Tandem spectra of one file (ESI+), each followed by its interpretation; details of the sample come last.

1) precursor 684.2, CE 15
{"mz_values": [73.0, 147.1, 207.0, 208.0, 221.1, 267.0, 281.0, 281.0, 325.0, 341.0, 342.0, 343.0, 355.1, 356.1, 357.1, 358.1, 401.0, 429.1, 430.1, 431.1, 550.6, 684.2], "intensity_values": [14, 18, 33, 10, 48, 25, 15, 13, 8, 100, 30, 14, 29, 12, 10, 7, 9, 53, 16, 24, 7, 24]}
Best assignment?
Likely siloxane background ion. This scan alone may not settle the call. Observed at 16.8 min.

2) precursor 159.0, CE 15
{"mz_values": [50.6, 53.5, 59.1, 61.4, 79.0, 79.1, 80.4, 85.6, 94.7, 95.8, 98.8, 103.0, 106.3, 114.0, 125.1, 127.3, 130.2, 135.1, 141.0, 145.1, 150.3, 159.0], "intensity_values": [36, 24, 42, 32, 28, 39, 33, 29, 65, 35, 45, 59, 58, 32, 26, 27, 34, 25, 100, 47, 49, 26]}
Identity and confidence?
Tentative composition C10H7O2+. The call may need more than this one scan. Observed at 13.6 min.

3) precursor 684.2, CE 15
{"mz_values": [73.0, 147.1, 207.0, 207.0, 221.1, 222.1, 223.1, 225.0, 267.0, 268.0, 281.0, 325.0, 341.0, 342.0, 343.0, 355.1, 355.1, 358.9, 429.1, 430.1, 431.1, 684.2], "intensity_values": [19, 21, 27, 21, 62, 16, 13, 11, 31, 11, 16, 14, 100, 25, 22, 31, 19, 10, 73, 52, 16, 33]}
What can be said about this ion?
Likely siloxane background ion. This scan alone may not settle the call. Observed at 16.8 min.

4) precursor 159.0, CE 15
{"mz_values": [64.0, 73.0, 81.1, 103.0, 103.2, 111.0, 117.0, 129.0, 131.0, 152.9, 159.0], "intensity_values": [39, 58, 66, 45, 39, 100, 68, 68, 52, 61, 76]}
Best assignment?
Tentative composition C10H7O2+. The call may need more than this one scan. Observed at 14.8 min.

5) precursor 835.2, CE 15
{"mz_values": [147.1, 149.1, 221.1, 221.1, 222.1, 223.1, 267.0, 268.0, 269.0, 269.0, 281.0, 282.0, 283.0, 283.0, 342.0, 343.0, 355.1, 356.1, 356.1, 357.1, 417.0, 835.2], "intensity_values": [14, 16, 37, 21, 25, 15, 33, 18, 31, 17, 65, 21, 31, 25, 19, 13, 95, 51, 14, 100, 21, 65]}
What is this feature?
Tentative composition C45H39O16+. The call may need more than this one scan. Observed at 16.2 min.

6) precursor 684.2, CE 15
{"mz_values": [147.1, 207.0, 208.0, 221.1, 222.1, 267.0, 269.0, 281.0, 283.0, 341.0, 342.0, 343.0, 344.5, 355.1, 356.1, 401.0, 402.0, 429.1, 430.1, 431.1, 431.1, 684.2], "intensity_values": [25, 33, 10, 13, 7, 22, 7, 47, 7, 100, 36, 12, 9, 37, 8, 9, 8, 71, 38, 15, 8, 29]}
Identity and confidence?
Likely siloxane background ion. This scan alone may not settle the call. Observed at 17.0 min.

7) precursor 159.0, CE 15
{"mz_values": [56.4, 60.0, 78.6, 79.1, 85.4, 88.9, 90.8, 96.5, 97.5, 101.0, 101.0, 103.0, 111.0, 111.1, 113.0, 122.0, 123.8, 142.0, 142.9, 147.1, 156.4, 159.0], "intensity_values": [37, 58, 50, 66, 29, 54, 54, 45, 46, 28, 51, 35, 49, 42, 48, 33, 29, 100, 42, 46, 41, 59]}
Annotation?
Tentative composition C10H7O2+. The call may need more than this one scan. Observed at 14.8 min.

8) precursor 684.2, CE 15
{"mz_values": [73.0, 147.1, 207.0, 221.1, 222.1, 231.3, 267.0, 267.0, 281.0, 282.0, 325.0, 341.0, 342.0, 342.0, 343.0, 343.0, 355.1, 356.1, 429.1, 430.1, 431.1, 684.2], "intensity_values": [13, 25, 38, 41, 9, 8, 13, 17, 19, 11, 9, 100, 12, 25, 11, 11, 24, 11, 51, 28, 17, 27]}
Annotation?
Likely siloxane background ion. This scan alone may not settle the call. Observed at 17.1 min.

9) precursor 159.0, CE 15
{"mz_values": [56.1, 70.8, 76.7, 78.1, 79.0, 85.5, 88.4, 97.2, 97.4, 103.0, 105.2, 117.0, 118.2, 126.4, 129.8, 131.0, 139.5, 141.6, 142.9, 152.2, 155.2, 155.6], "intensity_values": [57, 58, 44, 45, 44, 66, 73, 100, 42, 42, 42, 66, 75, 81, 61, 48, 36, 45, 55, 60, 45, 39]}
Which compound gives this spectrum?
Tentative composition C10H7O2+. The call may need more than this one scan. Observed at 14.1 min.

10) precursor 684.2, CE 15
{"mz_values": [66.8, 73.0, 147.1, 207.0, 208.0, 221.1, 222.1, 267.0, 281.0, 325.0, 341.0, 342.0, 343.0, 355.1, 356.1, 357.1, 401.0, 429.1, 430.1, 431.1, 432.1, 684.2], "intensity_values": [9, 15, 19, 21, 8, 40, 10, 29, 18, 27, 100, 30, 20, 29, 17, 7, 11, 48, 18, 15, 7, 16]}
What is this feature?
Likely siloxane background ion. This scan alone may not settle the call. Observed at 18.0 min.

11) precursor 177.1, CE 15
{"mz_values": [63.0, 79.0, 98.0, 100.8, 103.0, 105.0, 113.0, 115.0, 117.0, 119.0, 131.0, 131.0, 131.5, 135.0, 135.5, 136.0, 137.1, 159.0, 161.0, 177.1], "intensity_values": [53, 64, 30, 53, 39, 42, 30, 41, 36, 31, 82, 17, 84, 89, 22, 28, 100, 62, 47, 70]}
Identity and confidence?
Tentative composition C10H9O3+. The call may need more than this one scan. Observed at 15.1 min.

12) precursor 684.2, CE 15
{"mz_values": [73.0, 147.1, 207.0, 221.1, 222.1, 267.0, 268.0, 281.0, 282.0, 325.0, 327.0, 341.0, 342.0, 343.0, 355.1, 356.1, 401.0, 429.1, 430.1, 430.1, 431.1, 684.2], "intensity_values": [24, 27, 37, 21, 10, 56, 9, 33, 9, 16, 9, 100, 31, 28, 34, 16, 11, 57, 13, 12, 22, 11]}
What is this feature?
Likely siloxane background ion. This scan alone may not settle the call. Observed at 17.0 min.

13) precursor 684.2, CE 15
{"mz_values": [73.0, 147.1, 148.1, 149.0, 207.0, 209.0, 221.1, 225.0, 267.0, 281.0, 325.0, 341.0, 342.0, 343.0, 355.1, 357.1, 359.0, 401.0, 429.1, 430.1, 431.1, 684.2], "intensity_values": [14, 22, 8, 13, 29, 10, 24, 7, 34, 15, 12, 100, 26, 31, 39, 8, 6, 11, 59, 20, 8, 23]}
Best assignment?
Likely siloxane background ion. This scan alone may not settle the call. Observed at 17.1 min.

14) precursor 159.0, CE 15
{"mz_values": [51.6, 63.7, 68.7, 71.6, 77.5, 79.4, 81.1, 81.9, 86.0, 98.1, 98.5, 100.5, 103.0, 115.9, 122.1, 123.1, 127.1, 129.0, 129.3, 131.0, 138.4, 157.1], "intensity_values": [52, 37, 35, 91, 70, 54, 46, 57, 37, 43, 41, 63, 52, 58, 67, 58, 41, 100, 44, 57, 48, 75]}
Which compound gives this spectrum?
Tentative composition C10H7O2+. The call may need more than this one scan. Observed at 13.9 min.

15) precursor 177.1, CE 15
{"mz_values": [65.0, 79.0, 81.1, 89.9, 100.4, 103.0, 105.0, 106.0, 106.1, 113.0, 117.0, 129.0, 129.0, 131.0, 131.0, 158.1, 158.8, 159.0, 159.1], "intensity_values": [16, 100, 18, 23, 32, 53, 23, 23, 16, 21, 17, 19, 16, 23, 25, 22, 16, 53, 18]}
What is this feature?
Tentative composition C10H9O3+. The call may need more than this one scan. Observed at 14.8 min.

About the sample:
Acquired on: Waters SYNAPT G2-S
